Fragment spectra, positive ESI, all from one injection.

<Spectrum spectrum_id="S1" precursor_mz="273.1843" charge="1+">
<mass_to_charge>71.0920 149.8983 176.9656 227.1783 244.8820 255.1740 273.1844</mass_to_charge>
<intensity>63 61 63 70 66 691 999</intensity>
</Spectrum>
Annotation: Likely formula C18H24O2 ([M+H]+, ion C18H25O2+). (p = 0.85). Observed at 403 s.
Ranked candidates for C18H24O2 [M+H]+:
  Galaxolidone, CC1COC(=O)c2cc3c(cc21)C(C)(C)C(C)C3(C)C 0.43
  none of these 0.57
Peak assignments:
  227.1783 C17H23+ (CH2O2 lost)
  255.1740 C18H23O+ (H2O lost)
  273.1844 C18H25O2+ precursor

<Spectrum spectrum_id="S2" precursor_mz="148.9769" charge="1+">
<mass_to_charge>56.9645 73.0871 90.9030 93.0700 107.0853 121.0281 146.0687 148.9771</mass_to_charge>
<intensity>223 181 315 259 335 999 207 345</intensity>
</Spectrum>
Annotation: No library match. Formula: undetermined. Observed at 336 s.

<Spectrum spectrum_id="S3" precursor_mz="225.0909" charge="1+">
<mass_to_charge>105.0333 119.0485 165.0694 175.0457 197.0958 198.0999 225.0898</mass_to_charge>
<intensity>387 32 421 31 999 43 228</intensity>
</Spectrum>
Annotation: Tentatively methyl 2-hydroxy-2,2-diphenylacetate, COC(=O)C(O)(c1ccccc1)c1ccccc1 (C15H14O3, [M+H-H2O]+). (p = 0.69). Observed at 338 s.
Ranked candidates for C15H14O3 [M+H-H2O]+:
  methyl 2-hydroxy-2,2-diphenylacetate, COC(=O)C(O)(c1ccccc1)c1ccccc1 0.69
  none of these 0.31
Peak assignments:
  105.0333 C7H5O+
  165.0694 C13H9+ (C2H4O2 lost)
  197.0958 C14H13O+ (CO lost)
  225.0898 C15H13O2+ precursor

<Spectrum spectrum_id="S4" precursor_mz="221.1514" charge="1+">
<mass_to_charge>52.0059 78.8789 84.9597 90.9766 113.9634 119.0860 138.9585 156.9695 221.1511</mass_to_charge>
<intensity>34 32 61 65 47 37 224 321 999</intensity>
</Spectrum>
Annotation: Composition C12H22NaO2+; not identified further. Another ion of the same compound would help confirm this. Observed at 293 s.

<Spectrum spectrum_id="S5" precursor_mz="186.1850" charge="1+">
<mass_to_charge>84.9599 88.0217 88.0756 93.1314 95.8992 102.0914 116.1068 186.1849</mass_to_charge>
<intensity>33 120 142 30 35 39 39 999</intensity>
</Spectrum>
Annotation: Tentatively undecanamide, CCCCCCCCCCC(N)=O or a related isomer (C11H23NO, [M+H]+). (p = 0.63). Observed at 332 s.
Ranked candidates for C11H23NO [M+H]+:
  undecanamide, CCCCCCCCCCC(N)=O 0.63
  none of these 0.37
Peak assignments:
  88.0756 C4H10NO+ (C7H14 lost)
  102.0914 C5H12NO+ (C6H12 lost)
  116.1068 C6H14NO+ (C5H10 lost)
  186.1849 C11H24NO+ precursor

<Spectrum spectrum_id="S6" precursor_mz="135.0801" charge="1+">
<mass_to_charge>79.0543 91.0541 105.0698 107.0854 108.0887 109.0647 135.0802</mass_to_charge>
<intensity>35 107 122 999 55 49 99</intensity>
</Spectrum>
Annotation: Likely formula C9H10O ([M+H]+, ion C9H11O+). Likely class: Benzene and substituted derivatives. (p = 0.88). Observed at 333 s.
Ranked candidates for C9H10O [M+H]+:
  3,4-Dimethylbenzaldehyde, Cc1ccc(C=O)cc1C 0.15
  2,4-Dimethylbenzaldehyde, Cc1ccc(C=O)c(C)c1 0.07
  3,5-Dimethylbenzaldehyde, Cc1cc(C)cc(C=O)c1 0.04
  none of these 0.74
Peak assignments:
  91.0541 C7H7+ (C2H4O lost)
  105.0698 C8H9+ (CH2O lost)
  107.0854 C8H11+ (CO lost)
  109.0647 C7H9O+ (C2H2 lost)
  135.0802 C9H11O+ precursor

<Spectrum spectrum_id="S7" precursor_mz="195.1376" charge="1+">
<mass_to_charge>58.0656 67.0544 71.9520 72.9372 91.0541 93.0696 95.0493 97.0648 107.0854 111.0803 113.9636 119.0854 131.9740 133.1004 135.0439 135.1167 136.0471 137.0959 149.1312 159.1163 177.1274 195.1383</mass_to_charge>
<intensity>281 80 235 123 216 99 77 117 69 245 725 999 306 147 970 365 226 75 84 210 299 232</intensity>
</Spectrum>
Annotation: Composition C12H19O2+; not identified further. Observed at 247 s.

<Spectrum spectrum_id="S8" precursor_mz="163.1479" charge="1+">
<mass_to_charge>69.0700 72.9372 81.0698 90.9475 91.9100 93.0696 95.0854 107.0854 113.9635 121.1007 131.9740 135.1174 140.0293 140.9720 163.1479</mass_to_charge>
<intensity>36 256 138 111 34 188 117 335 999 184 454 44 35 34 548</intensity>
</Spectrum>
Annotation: Composition C12H19+; not identified further. This scan alone may not settle the call. Much of the strong signal is not assigned to this ion. Observed at 294 s.

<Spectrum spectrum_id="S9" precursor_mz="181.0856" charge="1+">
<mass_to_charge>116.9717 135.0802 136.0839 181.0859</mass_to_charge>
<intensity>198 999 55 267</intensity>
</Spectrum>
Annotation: Likely formula C10H12O3 ([M+H]+, ion C10H13O3+). (p = 0.84). Observed at 281 s.
Peak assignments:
  135.0802 C9H11O+ (CH2O2 lost)
  181.0859 C10H13O3+ precursor

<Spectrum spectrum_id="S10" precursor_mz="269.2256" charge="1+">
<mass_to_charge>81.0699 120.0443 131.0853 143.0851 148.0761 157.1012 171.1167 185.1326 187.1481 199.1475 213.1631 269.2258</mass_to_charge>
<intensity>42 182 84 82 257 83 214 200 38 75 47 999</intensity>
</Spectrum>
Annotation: Composition C20H29+; not identified further. This scan alone may not settle the call. (p = 0.96). Observed at 352 s.
Peak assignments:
  81.0699 C6H9+
  131.0853 C10H11+
  143.0851 C11H11+
  157.1012 C12H13+
  171.1167 C13H15+ (C7H14 lost)
  185.1326 C14H17+ (C6H12 lost)
  187.1481 C14H19+ (C6H10 lost)
  199.1475 C15H19+ (C5H10 lost)
  213.1631 C16H21+ (C4H8 lost)
  269.2258 C20H29+ precursor

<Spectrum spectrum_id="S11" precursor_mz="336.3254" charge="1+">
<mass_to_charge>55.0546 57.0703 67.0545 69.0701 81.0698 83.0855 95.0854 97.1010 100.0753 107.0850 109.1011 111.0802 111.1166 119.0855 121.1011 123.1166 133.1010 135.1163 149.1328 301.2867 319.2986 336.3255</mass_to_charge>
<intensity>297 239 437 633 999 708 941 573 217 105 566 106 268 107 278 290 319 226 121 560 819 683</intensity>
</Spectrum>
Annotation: A weak lead: FA 22:2 amide, C22H41NO, [M+H]+. (p = 0.61). Observed at 460 s.
Peak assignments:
  55.0546 C4H7+
  57.0703 C4H9+
  67.0545 C5H7+
  69.0701 C5H9+
  81.0698 C6H9+
  83.0855 C6H11+
  95.0854 C7H11+
  97.1010 C7H13+
  100.0753 C5H10NO+
  107.0850 C8H11+
  109.1011 C8H13+
  111.0802 C7H11O+
  111.1166 C8H15+
  119.0855 C9H11+
  121.1011 C9H13+
  123.1166 C9H15+
  133.1010 C10H13+
  135.1163 C10H15+
  149.1328 C11H17+
  319.2986 C22H39O+ (NH3 lost)
  336.3255 C22H42NO+ precursor

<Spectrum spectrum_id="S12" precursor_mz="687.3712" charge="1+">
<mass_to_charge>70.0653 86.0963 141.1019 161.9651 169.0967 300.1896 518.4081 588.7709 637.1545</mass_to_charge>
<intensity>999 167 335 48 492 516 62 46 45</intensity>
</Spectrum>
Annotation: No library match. Formula: undetermined. By mass alone: 169.0967 C8H13N2O2+, 141.1019 C7H13N2O+, 86.0963 C5H12N+, 70.0653 C4H8N+. Commonly read as 86.0963 (leucine or isoleucine immonium), 70.0653 (proline immonium), though other structures fit. Observed at 230 s.

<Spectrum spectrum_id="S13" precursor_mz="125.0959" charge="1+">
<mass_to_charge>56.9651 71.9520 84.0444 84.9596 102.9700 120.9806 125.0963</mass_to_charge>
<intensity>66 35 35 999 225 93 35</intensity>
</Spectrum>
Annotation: Ion formula probably C8H13O+. This scan alone may not settle the call. Much of the strong signal is not assigned to this ion. Observed at 248 s.

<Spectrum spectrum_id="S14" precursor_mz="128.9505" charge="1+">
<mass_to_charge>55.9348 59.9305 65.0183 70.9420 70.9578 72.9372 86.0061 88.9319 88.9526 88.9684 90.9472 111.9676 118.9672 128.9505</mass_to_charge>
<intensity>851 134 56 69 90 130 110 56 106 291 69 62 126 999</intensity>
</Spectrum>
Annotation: Likely inorganic or metal-containing ion. (p = 0.80). Observed at 307 s.

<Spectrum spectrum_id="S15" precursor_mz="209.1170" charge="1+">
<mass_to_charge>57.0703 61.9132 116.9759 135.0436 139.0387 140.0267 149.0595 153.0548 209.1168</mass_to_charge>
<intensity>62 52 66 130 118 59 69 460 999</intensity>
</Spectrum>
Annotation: Likely formula C12H16O3 ([M+H]+, ion C12H17O3+). (p = 0.71). Observed at 313 s.
Peak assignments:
  57.0703 C4H9+
  135.0436 C8H7O2+ (C4H10O lost)
  139.0387 C7H7O3+ (C5H10 lost)
  149.0595 C9H9O2+ (C3H8O lost)
  153.0548 C8H9O3+ (C4H8 lost)
  209.1168 C12H17O3+ precursor

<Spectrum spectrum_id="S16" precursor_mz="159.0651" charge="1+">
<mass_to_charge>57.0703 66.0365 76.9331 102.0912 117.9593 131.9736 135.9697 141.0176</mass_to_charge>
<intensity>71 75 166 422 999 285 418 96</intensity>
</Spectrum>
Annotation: Likely inorganic or metal-containing ion. This scan alone may not settle the call. (p = 0.78). Observed at 324 s.

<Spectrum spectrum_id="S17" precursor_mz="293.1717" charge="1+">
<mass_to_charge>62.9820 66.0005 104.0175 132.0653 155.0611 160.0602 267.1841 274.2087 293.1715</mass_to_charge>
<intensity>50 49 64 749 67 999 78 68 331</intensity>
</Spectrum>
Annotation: Ion formula probably C15H26NaO4+. Another ion of the same compound would help confirm this. Much of the strong signal is not assigned to this ion. Observed at 243 s.

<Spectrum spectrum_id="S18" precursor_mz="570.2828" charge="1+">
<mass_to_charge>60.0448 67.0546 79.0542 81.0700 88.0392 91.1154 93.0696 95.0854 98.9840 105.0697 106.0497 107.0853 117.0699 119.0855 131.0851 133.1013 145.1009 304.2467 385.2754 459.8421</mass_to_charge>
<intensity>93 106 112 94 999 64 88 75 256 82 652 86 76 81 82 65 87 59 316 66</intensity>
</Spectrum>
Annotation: Likely the lipid LPS 22:6 (C28H44NO9P, [M+H]+). (p = 0.80). Observed at 356 s.
Peak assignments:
  60.0448 C2H6NO+
  67.0546 C5H7+
  79.0542 C6H7+
  81.0700 C6H9+
  88.0392 C3H6NO2+
  93.0696 C7H9+
  95.0854 C7H11+
  98.9840 H4O4P+
  105.0697 C8H9+
  106.0497 C3H8NO3+
  107.0853 C8H11+
  117.0699 C9H9+
  119.0855 C9H11+
  131.0851 C10H11+
  133.1013 C10H13+
  145.1009 C11H13+

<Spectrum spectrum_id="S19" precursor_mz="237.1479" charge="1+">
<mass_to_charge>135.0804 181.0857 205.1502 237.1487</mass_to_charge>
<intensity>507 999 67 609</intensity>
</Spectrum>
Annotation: Likely formula C14H20O3 ([M+H]+, ion C14H21O3+). (p = 0.75). Observed at 335 s.
Peak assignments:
  135.0804 C9H11O+
  181.0857 C10H13O3+ (C4H8 lost)
  237.1487 C14H21O3+ precursor

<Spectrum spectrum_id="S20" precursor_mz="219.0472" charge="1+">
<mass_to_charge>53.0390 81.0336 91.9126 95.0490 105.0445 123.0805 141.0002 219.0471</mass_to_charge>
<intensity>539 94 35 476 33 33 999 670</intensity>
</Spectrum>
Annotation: [M+H]+ of C12H10O2S, probably Diphenylsulfone, O=S(=O)(c1ccccc1)c1ccccc1. Likely class: Benzene and substituted derivatives. (p = 0.88). Observed at 284 s.
Ranked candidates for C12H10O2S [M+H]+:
  Diphenylsulfone, O=S(=O)(c1ccccc1)c1ccccc1 0.88
  none of these 0.12
Peak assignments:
  53.0390 C4H5+
  81.0336 C5H5O+
  95.0490 C6H7O+
  141.0002 C6H5O2S+ (C6H6 lost)
  219.0471 C12H11O2S+ precursor

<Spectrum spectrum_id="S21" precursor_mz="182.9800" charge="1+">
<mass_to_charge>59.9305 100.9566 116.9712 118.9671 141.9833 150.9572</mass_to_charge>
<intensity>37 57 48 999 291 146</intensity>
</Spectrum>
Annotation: Likely inorganic or metal-containing ion. (p = 0.80). Observed at 463 s.

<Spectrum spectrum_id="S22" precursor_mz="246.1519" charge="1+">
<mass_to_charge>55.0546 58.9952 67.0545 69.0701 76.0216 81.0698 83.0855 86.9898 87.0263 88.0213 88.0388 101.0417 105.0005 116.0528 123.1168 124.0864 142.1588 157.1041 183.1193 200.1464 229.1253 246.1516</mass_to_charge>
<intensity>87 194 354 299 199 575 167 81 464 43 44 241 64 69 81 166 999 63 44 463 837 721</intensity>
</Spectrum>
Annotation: [M+H]+ of C12H23NO2S, probably 2-octyl-1,3-thiazolidine-4-carboxylic acid, CCCCCCCCC1NC(C(=O)O)CS1. Likely class: Carboxylic acids and derivatives. (p = 0.70). Observed at 262 s.
Ranked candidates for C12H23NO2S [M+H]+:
  2-octyl-1,3-thiazolidine-4-carboxylic acid, CCCCCCCCC1NC(C(=O)O)CS1 0.70
  none of these 0.30
Peak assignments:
  55.0546 C4H7+
  58.9952 C2H3S+
  67.0545 C5H7+
  69.0701 C5H9+
  76.0216 C2H6NS+
  81.0698 C6H9+
  83.0855 C6H11+
  86.9898 C3H3OS+
  87.0263 C4H7S+
  88.0213 C3H6NS+
  88.0388 C3H6NO2+
  101.0417 C5H9S+
  105.0005 C3H5O2S+
  116.0528 C5H10NS+
  123.1168 C9H15+
  142.1588 C9H20N+
  157.1041 C9H17S+ (C3H7NO2 lost)
  183.1193 C11H19S+ (CH5NO2 lost)
  200.1464 C11H22NS+ (CH2O2 lost)
  229.1253 C12H21O2S+ (NH3 lost)
  246.1516 C12H24NO2S+ precursor

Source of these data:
Species: Mus musculus
MS platform: Q Exactive
Study design: Male C57BL/6N mice were immunized with heat-killed Mycobacterium vaccae or vehicle, then exposed to normal light:dark cycles or chronic disruption of rhythms, followed by acute social defeat or home cage control. Plasma metabolome was profiled by LC-MS/MS on day 64.
Sample: treatment: heat-killed Mycobacterium vaccae immunization; latitude and longitude as deposited: 40.10 N, 107.25 W; method: C18 reverse phase, positive mode, Q Exactive; social defeat: yes; material: blood plasma; strain: C57BL/6N; setting: chronic disruption of rhythms; time: day 64
Project: ONR Primary - plasma
